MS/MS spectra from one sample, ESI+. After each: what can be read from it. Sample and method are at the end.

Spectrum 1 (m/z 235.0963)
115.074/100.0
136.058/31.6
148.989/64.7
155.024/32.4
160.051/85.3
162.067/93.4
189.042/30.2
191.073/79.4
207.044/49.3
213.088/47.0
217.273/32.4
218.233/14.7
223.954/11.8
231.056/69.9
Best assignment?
Ranked ion formulas (unconfirmed): C13H15O4+ (39% of fragment height). Top candidate: [M+H]+ of C13H14O4. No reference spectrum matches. RT 136 s.

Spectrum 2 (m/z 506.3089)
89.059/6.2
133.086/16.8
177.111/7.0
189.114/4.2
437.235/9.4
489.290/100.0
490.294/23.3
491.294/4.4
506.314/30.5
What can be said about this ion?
By mass alone: 89.059 C4H9O2+. Ranked ion formulas (unconfirmed): C28H44NO7+ (87% of fragment height). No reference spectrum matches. RT 156 s.

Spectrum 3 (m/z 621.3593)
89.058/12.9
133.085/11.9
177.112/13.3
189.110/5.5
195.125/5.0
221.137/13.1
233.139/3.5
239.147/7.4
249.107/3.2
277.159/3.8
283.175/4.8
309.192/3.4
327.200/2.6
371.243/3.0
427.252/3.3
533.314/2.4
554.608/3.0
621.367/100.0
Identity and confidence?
By mass alone: 89.058 C4H9O2+. Possible markers: 89.058 (polyethylene glycol unit). No confident formula. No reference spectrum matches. RT 171 s.

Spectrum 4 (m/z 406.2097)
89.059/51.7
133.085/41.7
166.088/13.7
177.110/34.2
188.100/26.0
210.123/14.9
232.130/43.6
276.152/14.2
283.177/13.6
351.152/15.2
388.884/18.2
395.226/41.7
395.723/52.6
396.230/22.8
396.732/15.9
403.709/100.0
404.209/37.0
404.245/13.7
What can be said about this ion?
By mass alone: 89.059 C4H9O2+. Possible markers: 89.059 (polyethylene glycol unit). No confident formula. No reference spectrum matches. RT 193 s.

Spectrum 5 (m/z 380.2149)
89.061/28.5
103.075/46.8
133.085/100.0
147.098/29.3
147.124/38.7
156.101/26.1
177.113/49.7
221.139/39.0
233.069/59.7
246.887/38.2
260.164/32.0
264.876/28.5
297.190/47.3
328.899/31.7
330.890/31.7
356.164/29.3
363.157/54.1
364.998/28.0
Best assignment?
By mass alone: 147.124 C5H15N4O+, 89.061 C4H9O2+. Possible markers: 89.061 (polyethylene glycol unit). No confident formula. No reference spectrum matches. RT 204 s.

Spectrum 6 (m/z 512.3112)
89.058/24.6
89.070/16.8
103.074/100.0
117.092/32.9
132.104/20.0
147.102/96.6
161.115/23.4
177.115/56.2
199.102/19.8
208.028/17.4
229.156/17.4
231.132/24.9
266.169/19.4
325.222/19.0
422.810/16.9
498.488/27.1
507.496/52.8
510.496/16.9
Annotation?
By mass alone: 132.104 C6H14NO2+, 89.070 C3H9N2O+, 89.058 C4H9O2+. Possible markers: 89.058 (polyethylene glycol unit). No confident formula. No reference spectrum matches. RT 268 s.

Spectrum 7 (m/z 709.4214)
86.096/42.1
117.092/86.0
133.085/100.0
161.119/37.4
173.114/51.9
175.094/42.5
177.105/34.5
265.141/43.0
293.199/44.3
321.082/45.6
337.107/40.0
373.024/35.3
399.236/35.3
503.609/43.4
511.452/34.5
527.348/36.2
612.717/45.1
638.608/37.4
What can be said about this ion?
By mass alone: 86.096 C5H12N+. Possible markers: 86.096 (leucine or isoleucine immonium). No confident formula. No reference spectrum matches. RT 324 s.

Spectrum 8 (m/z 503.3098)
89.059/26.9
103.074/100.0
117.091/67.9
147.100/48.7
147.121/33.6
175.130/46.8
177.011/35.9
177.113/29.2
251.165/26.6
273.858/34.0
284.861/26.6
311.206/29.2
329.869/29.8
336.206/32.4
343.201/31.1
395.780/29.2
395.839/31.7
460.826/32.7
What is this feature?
Ion formula probably C26H48O7P+. Another ion of the same compound would help confirm this. RT 338 s.

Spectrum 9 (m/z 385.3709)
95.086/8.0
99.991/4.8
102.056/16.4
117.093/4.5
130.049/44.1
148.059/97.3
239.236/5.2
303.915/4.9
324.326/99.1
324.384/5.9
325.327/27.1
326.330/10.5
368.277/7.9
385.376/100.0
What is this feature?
By mass alone: 102.056 C4H8NO2+, 95.086 C7H11+. No confident formula. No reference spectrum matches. RT 388 s.

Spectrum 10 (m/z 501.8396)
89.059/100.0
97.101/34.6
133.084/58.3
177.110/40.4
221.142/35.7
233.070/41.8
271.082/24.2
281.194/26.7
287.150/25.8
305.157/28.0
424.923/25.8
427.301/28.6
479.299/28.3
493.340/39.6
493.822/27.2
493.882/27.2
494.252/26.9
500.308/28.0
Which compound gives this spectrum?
By mass alone: 97.101 C7H13+, 89.059 C4H9O2+. Possible markers: 89.059 (polyethylene glycol unit). No confident formula. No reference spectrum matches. RT 427 s.

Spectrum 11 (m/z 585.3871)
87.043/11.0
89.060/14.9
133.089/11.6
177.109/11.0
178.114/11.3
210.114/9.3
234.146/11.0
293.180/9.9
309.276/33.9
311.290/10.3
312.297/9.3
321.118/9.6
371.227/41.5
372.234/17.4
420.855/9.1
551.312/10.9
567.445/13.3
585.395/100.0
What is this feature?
By mass alone: 89.060 C4H9O2+, 87.043 C4H7O2+. Possible markers: 89.060 (polyethylene glycol unit). No confident formula. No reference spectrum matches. RT 432 s.

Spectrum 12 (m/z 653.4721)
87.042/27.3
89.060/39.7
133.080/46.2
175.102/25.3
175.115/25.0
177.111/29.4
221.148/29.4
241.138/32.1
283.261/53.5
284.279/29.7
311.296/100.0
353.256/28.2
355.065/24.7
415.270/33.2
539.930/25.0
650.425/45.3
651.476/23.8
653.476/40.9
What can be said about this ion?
By mass alone: 89.060 C4H9O2+, 87.042 C4H7O2+. Possible markers: 89.060 (polyethylene glycol unit). No confident formula. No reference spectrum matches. RT 454 s.

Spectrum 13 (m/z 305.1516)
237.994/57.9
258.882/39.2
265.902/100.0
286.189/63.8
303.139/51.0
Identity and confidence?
Ion formula probably C16H22ClN4+. RT 578 s.

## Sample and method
Organism or sample type: Homo sapiens
MS platform: maXis
Clinical group: healthy
Extract: ethanol-water 1:1
Method: C18 reverse phase, ESI positive, maXis
Material: facial skin swab
Dataset: Shiseido skin samples
